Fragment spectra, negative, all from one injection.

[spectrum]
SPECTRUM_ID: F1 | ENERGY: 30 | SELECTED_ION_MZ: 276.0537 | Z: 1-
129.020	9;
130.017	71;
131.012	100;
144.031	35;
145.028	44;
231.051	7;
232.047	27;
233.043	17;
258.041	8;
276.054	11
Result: Formula candidates: C13H11ClN3O2- (score 0.27, explains 56%). RT = 1003 s

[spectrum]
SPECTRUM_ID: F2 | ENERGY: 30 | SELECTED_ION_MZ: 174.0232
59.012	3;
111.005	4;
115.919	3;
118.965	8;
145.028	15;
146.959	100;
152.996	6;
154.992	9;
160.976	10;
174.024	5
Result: Reads as inorganic or metal-containing ion. RT = 1004 s

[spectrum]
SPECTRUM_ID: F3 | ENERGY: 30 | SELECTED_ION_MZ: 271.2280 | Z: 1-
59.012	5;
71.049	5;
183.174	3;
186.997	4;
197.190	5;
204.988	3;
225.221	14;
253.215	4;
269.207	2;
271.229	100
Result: Precursor loses H2O to 253.215, CH2O2 to 225.221. RT = 1006 s

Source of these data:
Sample origin: Homo sapiens
MS platform: Agilent 6545 QTOF
Extract: 80% methanol
Material: breast cancer cells
Strain: MDA-MB-231
Genotype: control (empty vector)
Sample: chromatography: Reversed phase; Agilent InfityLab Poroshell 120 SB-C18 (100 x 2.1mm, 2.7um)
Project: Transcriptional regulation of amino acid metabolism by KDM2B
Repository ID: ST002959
